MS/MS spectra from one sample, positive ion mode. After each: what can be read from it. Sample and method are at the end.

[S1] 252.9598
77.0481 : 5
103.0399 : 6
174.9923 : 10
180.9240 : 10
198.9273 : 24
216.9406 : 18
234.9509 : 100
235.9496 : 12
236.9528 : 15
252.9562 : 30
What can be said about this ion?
Likely inorganic or metal-containing ion. A better scan would help confirm this. (p = 0.74). RT = 1.4 min

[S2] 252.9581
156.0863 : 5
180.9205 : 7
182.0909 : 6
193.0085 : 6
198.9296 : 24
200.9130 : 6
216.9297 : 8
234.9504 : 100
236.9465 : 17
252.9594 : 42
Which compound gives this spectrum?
Likely inorganic or metal-containing ion. A better scan would help confirm this. (p = 0.78). RT = 1.7 min

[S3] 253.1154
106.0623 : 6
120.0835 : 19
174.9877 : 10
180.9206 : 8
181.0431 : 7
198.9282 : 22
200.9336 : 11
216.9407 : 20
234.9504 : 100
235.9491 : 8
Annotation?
Best ion formula, uncertain: C12H17N2O4+. A better scan would help confirm this. Much of the strong signal is not assigned to this ion. RT = 1.8 min

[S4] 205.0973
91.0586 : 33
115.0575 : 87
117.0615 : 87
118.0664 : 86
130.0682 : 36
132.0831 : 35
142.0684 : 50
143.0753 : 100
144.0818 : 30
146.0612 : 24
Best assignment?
Best ion formula, uncertain: C11H13N2O2+. A better scan would help confirm this. Much of the strong signal is not assigned to this ion. RT = 2.3 min

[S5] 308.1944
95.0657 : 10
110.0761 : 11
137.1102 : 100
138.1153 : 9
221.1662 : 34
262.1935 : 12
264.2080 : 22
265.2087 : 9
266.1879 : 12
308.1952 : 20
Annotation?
Best ion formula, uncertain: C16H26N3O3+. A better scan would help confirm this. Much of the strong signal is not assigned to this ion. RT = 2.5 min

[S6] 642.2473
110.0769 : 12
156.0795 : 53
166.0642 : 9 C12H8N+
235.1167 : 37
253.1279 : 100
254.1329 : 10
299.1282 : 9
304.1489 : 8
440.2483 : 15
642.2480 : 18 C29H36N7O10+ precursor
Identity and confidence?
Likely formula C29H35N7O10 ([M+H]+, ion C29H36N7O10+). A better scan would help confirm this. (p = 0.92). RT = 2.7 min.
Chance of each structure for C29H35N7O10 [M+H]+: 0.20 O=C(O)CC(NC(=O)C(Cc1ccc(O)cc1)NC(=O)C1CCC(=O)N1)C(=O)N1CCCC1C(=O)NC(Cc1cnc[nH]1)C(=O)O (in silico) | 0.80 not listed

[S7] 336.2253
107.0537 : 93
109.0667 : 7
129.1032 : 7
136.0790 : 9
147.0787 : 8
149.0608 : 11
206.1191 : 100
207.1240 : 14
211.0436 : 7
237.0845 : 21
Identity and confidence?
The ion is C18H30N3O3+. A better scan would help confirm this. RT = 2.8 min

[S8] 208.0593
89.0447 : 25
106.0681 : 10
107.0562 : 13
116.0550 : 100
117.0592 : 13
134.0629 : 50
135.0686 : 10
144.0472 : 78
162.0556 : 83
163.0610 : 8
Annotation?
Best ion formula, uncertain: C10H10NO4+. This ion alone may not settle the call. Much of the strong signal is not assigned to this ion. RT = 2.8 min

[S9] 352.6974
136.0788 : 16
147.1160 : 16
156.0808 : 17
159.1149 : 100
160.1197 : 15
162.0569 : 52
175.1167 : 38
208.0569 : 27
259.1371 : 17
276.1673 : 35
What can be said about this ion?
Unassigned. RT = 2.8 min

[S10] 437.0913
162.0567 : 54
163.0594 : 8
208.0617 : 20 C10H10NO4+
230.0423 : 100 C10H9NNaO4+
231.0454 : 9
246.0066 : 6
256.0476 : 7
264.0174 : 7
282.0277 : 21
300.0383 : 14
Which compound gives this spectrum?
Best ion formula, uncertain: C20H18N2NaO8+. (p = 0.87). RT = 2.8 min

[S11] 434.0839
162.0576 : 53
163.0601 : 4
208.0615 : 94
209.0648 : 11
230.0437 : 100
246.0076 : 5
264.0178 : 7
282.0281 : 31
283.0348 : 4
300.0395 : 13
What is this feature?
Candidate ion formulas, none certain: C15H20N3O10S+ (97% of fragment height). RT = 2.8 min

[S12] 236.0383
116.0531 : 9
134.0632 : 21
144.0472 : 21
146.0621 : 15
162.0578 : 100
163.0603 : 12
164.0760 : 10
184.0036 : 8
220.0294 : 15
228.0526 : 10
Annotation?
Candidate ion formulas, none certain: C8H14NO3S2+ (41% of fragment height). RT = 2.8 min

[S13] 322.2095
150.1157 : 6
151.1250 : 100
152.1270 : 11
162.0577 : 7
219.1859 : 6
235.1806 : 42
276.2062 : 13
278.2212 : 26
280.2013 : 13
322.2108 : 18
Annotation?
Losses from the precursor: C2H2O to 280.2013, CO2 to 278.2212, CH2O2 to 276.2062. RT = 2.8 min

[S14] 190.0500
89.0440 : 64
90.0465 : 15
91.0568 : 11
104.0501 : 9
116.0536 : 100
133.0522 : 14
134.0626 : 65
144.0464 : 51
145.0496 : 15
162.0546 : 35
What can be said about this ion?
Best ion formula, uncertain: C10H8NO3+. This ion alone may not settle the call. Much of the strong signal is not assigned to this ion. RT = 2.9 min

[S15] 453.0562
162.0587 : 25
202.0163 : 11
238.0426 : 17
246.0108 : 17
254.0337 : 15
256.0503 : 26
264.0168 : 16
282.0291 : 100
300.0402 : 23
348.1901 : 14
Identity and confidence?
Candidate ion formulas, none certain: C18H17N2O10S+ (81% of fragment height). RT = 2.9 min

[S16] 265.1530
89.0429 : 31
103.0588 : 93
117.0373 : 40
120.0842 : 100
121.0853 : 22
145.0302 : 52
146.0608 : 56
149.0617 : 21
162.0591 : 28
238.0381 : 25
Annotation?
Likely formula C14H20N2O3 ([M+H]+, ion C14H21N2O3+). Much of the strong signal is not assigned to this ion. RT = 2.9 min

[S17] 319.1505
132.0458 : 50 C8H6NO+
150.0537 : 27
151.0625 : 29 C6H7N4O+
187.0908 : 24
202.0992 : 28
231.0753 : 100
259.1183 : 79 C13H15N4O2+ (CH4N2O lost)
277.1325 : 99
284.1039 : 33
302.1241 : 45 C14H16N5O3+ (NH3 lost)
Best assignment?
Likely formula C14H18N6O3 ([M+H]+, ion C14H19N6O3+). (p = 0.73). RT = 2.9 min

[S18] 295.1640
91.0573 : 84
97.0776 : 15
107.0528 : 24
118.0676 : 17
119.0496 : 47 C8H7O+
123.0559 : 15 C6H7N2O+
133.0761 : 30 C8H9N2+
136.0764 : 100 C8H10NO+
195.1120 : 33 C10H15N2O2+
295.1624 : 27 C15H23N2O4+ precursor
Best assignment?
Likely formula C15H22N2O4 ([M+H]+, ion C15H23N2O4+). Class: Carboxylic acids and derivatives. (p = 0.84). RT = 3.0 min

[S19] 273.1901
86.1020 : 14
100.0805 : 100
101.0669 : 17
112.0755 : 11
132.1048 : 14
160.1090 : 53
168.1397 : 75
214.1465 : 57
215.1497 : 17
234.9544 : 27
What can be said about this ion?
No annotation. RT = 3.0 min

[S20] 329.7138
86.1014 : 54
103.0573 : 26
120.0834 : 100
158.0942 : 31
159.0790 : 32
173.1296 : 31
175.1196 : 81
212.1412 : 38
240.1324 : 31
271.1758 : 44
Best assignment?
Unknown. RT = 3.0 min

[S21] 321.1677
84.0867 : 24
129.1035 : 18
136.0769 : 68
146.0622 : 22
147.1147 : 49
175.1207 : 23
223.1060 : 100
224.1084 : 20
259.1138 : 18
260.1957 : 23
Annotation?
Fragments with one fitting formula: 136.0769 C8H10NO+, 129.1035 C6H13N2O+. RT = 3.0 min

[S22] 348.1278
105.0613 : 48
110.0746 : 16
114.0959 : 14
132.0472 : 100
133.0527 : 17
134.0609 : 15 C8H8NO+
146.0636 : 14
244.1072 : 56 C13H14N3O2+
330.1176 : 57 C15H16N5O4+ (H2O lost)
348.1289 : 59 C15H18N5O5+ precursor
What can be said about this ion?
Best ion formula, uncertain: C15H18N5O5+. This ion alone may not settle the call. (p = 0.62). RT = 3.0 min

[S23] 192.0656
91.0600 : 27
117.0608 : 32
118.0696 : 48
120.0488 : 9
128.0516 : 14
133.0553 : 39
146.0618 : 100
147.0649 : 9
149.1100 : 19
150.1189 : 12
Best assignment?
The ion is C10H10NO3+. Much of the strong signal is not assigned to this ion. RT = 3.0 min

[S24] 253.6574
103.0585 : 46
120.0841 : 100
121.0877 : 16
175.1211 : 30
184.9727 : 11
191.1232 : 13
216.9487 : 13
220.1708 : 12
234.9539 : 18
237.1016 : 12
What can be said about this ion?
No confident match or formula. RT = 3.1 min

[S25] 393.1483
216.0889 : 100 C10H10N5O+
217.0918 : 15
230.1049 : 12 C11H12N5O+
240.0881 : 55
241.0939 : 13
246.0987 : 11
268.0854 : 7
272.1140 : 7
300.1081 : 32 C14H14N5O3+ (C2H7NO3 lost)
301.1122 : 8
What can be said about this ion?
Tentatively COC(=O)NC(C(=O)OC)C(O)Cc1c(C)nc2n(C)c3nc[nH]c3c(=O)n12 (C16H20N6O6, [M+H]+). Class: Carboxylic acids and derivatives. (p = 0.64). RT = 3.1 min.
Chance of each structure for C16H20N6O6 [M+H]+: 0.64 COC(=O)NC(C(=O)OC)C(O)Cc1c(C)nc2n(C)c3nc[nH]c3c(=O)n12 | 0.03 COC(=O)NC(CC(O)c1c(C)nc2n(C)c3nc[nH]c3c(=O)n12)C(=O)OC (in silico) | 0.33 not listed

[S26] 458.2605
147.0474 : 88
155.1207 : 29
176.1088 : 32 C11H14NO+
204.1020 : 26 C12H14NO2+
206.1184 : 100 C12H16NO2+
277.1907 : 26 C16H25N2O2+
294.2167 : 33 C16H28N3O2+
303.1677 : 18
320.1951 : 15 C17H26N3O3+
440.2540 : 18 C25H34N3O4+ (H2O lost)
What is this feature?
Likely formula C25H35N3O5 ([M+H]+, ion C25H36N3O5+). Class: Phenols. A better scan would help confirm this. (p = 0.87). RT = 3.1 min

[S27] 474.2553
123.0484 : 7
221.1279 : 16 C12H17N2O2+
222.1123 : 100 C12H16NO3+ (piece *CCCNC(=O)CCc1ccc(O)c(O)c1)
223.1175 : 14
236.1290 : 9 C13H18NO3+ (piece *CCCCNC(=O)CCc1ccc(O)c(O)c1)
292.1991 : 9
293.1852 : 14 C16H25N2O3+
310.2104 : 9
457.2304 : 7 C25H33N2O6+ (NH3 lost)
474.2578 : 20 C25H36N3O6+ precursor
Identity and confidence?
[M+H]+ of C25H35N3O6, probably Di-dihydrocaffeoyl spermidine, O=C(CCc1ccc(O)c(O)c1)NCCCCNCCCNC(=O)CCc1ccc(O)c(O)c1. Class: Phenols. (p = 0.76). RT = 3.1 min.
Chance of each structure for C25H35N3O6 [M+H]+: 0.76 Di-dihydrocaffeoyl spermidine, O=C(CCc1ccc(O)c(O)c1)NCCCCNCCCNC(=O)CCc1ccc(O)c(O)c1 | 0.06 NCCCCN(CCCNC(=O)CCc1ccc(O)c(O)c1)C(=O)CCc1ccc(O)c(O)c1 | 0.03 NCCCNCCCCN(C(=O)CCc1ccc(O)c(O)c1)C(=O)CCc1ccc(O)c(O)c1 | 0.03 NCCCN(CCCCNC(=O)CCc1ccc(O)c(O)c1)C(=O)CCc1ccc(O)c(O)c1 | 0.12 not listed

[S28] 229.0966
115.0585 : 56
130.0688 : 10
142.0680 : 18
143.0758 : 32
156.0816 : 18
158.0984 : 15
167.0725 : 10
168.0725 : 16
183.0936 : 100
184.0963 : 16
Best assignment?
The ion is C13H13N2O2+. A better scan would help confirm this. Much of the strong signal is not assigned to this ion. RT = 3.1 min

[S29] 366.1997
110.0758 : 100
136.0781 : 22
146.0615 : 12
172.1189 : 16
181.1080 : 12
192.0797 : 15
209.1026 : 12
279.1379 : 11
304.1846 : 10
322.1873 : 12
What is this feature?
Best ion formula, uncertain: C18H28N3O5+. This spectrum alone may not be enough to confirm it. Much of the strong signal is not assigned to this ion. RT = 3.1 min

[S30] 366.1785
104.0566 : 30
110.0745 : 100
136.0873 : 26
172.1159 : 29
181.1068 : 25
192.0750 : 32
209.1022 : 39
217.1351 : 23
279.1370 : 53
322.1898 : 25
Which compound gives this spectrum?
Losses from the precursor: CO2 to 322.1898. RT = 3.1 min

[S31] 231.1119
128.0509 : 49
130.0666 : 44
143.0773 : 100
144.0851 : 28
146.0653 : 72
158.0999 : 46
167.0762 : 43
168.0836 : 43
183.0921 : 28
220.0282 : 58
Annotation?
Likely formula C13H14N2O2 ([M+H]+, ion C13H15N2O2+). Much of the strong signal is not assigned to this ion. RT = 3.1 min

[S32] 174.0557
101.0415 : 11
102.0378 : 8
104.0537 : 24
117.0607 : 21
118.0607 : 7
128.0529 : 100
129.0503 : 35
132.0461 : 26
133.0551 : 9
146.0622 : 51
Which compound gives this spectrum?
Losses from the precursor: CO to 146.0622, C2H2O to 132.0461, CH2O2 to 128.0529. RT = 3.2 min

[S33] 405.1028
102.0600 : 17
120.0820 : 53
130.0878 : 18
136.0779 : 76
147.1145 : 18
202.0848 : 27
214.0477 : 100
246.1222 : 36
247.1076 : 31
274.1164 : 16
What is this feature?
Fragments with one fitting formula: 130.0878 C6H12NO2+, 120.0820 C8H10N+. RT = 3.2 min

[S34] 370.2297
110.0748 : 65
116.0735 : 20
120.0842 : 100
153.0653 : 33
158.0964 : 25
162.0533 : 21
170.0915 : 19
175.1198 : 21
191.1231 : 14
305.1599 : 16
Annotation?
Best ion formula, uncertain: C18H32N3O5+. A better scan would help confirm this. Much of the strong signal is not assigned to this ion. RT = 3.3 min

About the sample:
Source: Mus musculus
Mass spectrometer: maXis 4G
Sample: treatment: glycocholic acid gavage; time: time point 3; extract: methanol-water (7:3); material: feces
Data set: Bile acids gavage experiment
